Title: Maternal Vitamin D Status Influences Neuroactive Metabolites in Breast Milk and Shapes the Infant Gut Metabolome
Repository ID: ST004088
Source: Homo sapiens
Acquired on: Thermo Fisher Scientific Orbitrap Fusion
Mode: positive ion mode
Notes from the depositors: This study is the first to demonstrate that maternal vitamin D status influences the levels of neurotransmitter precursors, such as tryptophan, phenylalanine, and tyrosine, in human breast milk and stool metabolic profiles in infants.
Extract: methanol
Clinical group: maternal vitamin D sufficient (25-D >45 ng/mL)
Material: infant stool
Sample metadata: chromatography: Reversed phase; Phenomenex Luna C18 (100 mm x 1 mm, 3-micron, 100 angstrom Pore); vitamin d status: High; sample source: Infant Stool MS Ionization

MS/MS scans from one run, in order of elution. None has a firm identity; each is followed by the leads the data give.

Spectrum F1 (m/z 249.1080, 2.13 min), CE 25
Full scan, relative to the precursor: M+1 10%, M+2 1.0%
56.050 5 (C3H6N+)
74.060 38 (C3H8NO+)
84.044 30 (C4H6NO+)
102.055 13 (C4H8NO2+)
120.065 100 (C4H10NO3+)
130.050 16 (C5H8NO3+)
140.071 7 (C7H10NO2+)
167.055 3
186.076 8 (C8H12NO4+ loss of CH5NO2)
231.098 12 (C9H15N2O5+ loss of H2O)
232.082 11 (C9H14NO6+ loss of NH3)
249.108 18 (C9H17N2O6+ (precursor))
Interpretation: Likely gamma-glutamylthreonine, CC(O)C(NC(=O)CCC(N)C(=O)O)C(=O)O (C9H16N2O6, [M+H]+). Confidence 0.77.
Chance of each structure for C9H16N2O6 [M+H]+: gamma-glutamylthreonine, CC(O)C(NC(=O)CCC(N)C(=O)O)C(=O)O 77%; something else 23%

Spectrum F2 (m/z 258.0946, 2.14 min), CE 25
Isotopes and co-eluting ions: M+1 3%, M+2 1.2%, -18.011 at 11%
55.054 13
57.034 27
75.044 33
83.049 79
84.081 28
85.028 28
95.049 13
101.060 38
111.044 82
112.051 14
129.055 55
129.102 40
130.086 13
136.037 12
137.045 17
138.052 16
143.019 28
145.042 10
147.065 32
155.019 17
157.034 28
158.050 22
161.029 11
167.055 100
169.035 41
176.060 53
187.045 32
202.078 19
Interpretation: Likely multiply charged ion. Another ion of the same compound would help confirm this. Confidence 0.90.

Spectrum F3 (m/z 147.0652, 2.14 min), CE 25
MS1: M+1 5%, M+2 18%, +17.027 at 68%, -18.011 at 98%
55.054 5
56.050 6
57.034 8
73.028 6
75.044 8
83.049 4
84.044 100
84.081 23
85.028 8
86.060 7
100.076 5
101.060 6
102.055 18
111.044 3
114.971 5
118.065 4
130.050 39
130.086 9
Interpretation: By mass alone: 102.055 C4H8NO2+, 101.060 C5H9O2+, 86.060 C4H8NO+, 85.028 C4H5O2+, 84.081 C5H10N+, 84.044 C4H6NO+, 75.044 C3H7O2+, 73.028 C3H5O2+, 57.034 C3H5O+, 56.050 C3H6N+, 55.054 C4H7+. Possible markers: 84.081 (lysine or pipecolate immonium), 84.044 (glutamate or glutamine fragment). No confident formula. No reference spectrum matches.

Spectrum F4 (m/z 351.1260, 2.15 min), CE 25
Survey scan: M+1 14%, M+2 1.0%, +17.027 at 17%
187.058 100 (C6H12NaO5+)
188.061 4
Interpretation: Best ion formula, uncertain: C12H24NaO10+. Confidence 0.64.

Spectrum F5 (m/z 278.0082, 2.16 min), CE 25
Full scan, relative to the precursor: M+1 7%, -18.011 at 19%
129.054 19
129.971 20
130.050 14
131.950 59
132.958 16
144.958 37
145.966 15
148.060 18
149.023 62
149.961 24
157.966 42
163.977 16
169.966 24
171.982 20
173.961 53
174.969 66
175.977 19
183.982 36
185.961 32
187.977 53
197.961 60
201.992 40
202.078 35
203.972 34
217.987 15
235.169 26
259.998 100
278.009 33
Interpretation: Likely inorganic or metal-containing ion. Confidence 0.65.

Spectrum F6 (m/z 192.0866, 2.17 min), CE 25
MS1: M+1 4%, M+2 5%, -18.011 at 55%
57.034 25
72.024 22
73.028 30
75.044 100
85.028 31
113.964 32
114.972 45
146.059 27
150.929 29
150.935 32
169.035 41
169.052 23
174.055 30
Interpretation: Best ion formula, uncertain: C7H14NO5+. Much of the strong signal is not assigned to this ion.

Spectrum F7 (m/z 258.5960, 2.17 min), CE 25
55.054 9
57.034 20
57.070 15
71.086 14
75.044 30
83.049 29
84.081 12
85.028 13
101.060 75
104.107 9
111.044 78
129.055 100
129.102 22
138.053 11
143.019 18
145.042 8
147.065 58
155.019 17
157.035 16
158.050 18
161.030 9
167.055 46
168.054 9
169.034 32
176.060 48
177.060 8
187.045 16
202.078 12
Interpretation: By mass alone: 57.070 C4H9+, 57.034 C3H5O+, 55.054 C4H7+. No confident formula. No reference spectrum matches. The spectrum may be mixed.

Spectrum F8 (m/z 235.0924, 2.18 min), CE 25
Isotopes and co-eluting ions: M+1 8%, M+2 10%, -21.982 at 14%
57.070 25 (C4H9+)
60.044 38 (C2H6NO+)
84.044 51 (C4H6NO+)
88.039 22 (C3H6NO2+)
106.050 100 (C3H8NO3+)
118.042 11
130.050 39 (C5H8NO3+)
144.065 12 (C6H10NO3+ loss of C2H5NO3)
172.061 29 (C7H10NO4+ loss of CH5NO2)
179.107 25
202.078 33
218.065 12 (C8H12NO6+ loss of NH3)
235.092 22 (C8H15N2O6+ (precursor))
Interpretation: Likely NC(CCC(=O)NC(CO)C(=O)O)C(=O)O (C8H14N2O6, [M+H]+). Confidence 0.74.
Chance of each structure for C8H14N2O6 [M+H]+: NC(CCC(=O)NC(CO)C(=O)O)C(=O)O 74%; something else 26%

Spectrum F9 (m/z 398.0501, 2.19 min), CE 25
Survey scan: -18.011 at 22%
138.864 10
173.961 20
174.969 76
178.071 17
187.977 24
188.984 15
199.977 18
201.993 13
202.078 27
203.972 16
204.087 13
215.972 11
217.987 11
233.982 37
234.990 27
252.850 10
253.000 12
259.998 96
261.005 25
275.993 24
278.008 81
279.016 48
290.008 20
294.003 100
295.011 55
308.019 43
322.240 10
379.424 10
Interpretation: Neutral losses: C6H12O6 to 217.987. Tentative formulas, best first: C11H16N3O11S+ (score 0.11, explains 100%). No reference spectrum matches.

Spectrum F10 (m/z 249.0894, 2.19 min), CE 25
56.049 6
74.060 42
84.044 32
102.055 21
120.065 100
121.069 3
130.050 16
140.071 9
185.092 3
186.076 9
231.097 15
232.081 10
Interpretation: By mass alone: 140.071 C7H10NO2+, 130.050 C5H8NO3+, 120.065 C4H10NO3+, 102.055 C4H8NO2+, 84.044 C4H6NO+, 74.060 C3H8NO+, 56.049 C3H6N+. Possible markers: 84.044 (glutamate or glutamine fragment). Tentative formulas, best first: C9H17N2O4S+ (score 0.38, explains 78%). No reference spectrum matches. The spectrum may be mixed.

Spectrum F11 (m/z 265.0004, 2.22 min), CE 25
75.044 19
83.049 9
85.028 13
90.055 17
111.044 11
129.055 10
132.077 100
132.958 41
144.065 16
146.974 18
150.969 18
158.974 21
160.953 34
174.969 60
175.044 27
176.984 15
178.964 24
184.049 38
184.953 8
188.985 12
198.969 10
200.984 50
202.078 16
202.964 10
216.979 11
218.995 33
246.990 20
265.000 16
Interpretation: Likely inorganic or metal-containing ion. Confidence 0.80. The spectrum may be mixed.

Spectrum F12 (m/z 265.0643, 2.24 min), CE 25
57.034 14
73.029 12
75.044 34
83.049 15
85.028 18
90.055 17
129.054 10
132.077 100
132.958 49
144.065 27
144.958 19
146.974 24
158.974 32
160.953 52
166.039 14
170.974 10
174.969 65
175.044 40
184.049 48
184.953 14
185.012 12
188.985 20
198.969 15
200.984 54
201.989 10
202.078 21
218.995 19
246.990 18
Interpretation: By mass alone: 85.028 C4H5O2+, 83.049 C5H7O+, 75.044 C3H7O2+, 73.029 C3H5O2+, 57.034 C3H5O+. No confident formula. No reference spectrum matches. The spectrum may be mixed.

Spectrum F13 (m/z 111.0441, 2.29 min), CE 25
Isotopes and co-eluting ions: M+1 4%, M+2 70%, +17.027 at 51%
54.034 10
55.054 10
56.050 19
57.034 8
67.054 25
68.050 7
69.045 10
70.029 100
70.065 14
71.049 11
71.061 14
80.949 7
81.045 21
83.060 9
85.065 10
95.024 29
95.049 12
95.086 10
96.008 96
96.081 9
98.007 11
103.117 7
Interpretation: Neutral losses: CO2 to 67.054. By mass alone: 95.049 C6H7O+, 95.024 C4H3N2O+, 81.045 C4H5N2+, 71.049 C4H7O+, 70.029 C3H4NO+, 69.045 C3H5N2+, 67.054 C5H7+, 57.034 C3H5O+, 55.054 C4H7+, 54.034 C3H4N+. No confident formula. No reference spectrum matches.

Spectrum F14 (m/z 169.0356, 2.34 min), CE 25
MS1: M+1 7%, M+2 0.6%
53.043 1
55.029 1
70.040 3
81.070 1
85.957 1
95.086 2
96.019 3 (C3H2N3O+ loss of C2H3NO2)
96.045 2
98.035 6 (C3H4N3O+ loss of C2HNO2)
98.060 1
107.086 3
109.065 5
109.101 2
114.971 3
123.080 5
126.030 15 (C4H4N3O2+ loss of HNCO)
128.019 2
141.041 29 (C4H5N4O2+ loss of CO)
146.961 2
151.075 2
152.009 8
169.036 100 (C5H5N4O3+ (precursor))
Interpretation: Likely Uric acid, O=c1[nH]c(=O)c2[nH]c(O)nc2[nH]1 (C5H4N4O3, [M+H]+). Confidence 0.85.
Chance of each structure for C5H4N4O3 [M+H]+: Uric acid, O=c1[nH]c(=O)c2[nH]c(O)nc2[nH]1 85%; 2,4-dihydro-1H-pyrazolo[4,3-d]pyrimidine-3,5,7-trione, O=c1[nH]c(=O)c2[nH][nH]c(=O)c2[nH]1 4%; something else 11%

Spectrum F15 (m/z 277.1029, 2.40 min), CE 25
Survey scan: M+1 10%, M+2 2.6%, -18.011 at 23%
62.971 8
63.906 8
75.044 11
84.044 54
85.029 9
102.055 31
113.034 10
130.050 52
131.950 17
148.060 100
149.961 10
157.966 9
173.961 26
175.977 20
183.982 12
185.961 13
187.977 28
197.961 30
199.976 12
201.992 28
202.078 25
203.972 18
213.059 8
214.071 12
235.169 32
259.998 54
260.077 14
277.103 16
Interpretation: Tentatively .gamma.-Glutamyl-L-glutamic Acid, NC(CCC(=O)NC(CCC(=O)O)C(=O)O)C(=O)O or a related isomer (C10H16N2O7, [M+H]+).

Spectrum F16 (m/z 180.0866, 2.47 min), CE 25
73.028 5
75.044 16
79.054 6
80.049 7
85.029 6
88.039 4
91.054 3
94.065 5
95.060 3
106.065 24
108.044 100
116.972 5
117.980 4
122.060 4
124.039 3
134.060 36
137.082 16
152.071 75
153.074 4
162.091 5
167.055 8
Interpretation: Best ion formula, uncertain: C6H14NO5+. The call may need more than this one scan. The spectrum may be mixed.

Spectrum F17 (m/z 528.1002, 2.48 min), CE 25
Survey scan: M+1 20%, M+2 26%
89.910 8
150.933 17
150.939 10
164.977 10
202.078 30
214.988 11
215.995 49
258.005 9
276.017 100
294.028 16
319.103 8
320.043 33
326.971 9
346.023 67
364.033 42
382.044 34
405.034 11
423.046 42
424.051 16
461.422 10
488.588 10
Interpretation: Neutral losses: C6H10O4 to 382.044. No confident formula. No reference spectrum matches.

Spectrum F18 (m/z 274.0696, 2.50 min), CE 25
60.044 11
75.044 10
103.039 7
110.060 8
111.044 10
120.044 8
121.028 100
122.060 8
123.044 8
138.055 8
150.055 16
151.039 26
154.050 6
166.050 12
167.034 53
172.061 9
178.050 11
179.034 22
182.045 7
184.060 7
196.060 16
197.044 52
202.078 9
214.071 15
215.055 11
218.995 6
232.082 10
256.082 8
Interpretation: By mass alone: 172.061 C7H10NO4+, 154.050 C7H8NO3+, 138.055 C7H8NO2+, 123.044 C7H7O2+, 122.060 C7H8NO+, 111.044 C6H7O2+, 110.060 C6H8NO+, 103.039 C4H7O3+, 75.044 C3H7O2+, 60.044 C2H6NO+. No confident formula. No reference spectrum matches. The spectrum may be mixed.

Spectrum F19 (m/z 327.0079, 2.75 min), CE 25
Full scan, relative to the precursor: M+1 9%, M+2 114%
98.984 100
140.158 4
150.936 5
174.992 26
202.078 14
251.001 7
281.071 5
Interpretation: Best ion formula, uncertain: C9H19Cl3O4P+. Confidence 0.80.
Chance of each structure for C9H18Cl3O4P [M+H]+: Tris(2-chloropropyl) phosphate, CC(Cl)COP(=O)(OCC(C)Cl)OCC(C)Cl 22%; Tris(1-chloro-2-propyl)phosphate, CC(CCl)OP(=O)(OC(C)CCl)OC(C)CCl 17%; bis(1-chloropropan-2-yl) 2-chloropropyl phosphate, CC(Cl)COP(=O)(OC(C)CCl)OC(C)CCl 6%; 1-chloropropan-2-yl bis(2-chloropropyl) phosphate, CC(Cl)COP(=O)(OCC(C)Cl)OC(C)CCl 4%; Tris(3-chloropropyl) phosphate, O=P(OCCCCl)(OCCCCl)OCCCCl 4%; something else 47%
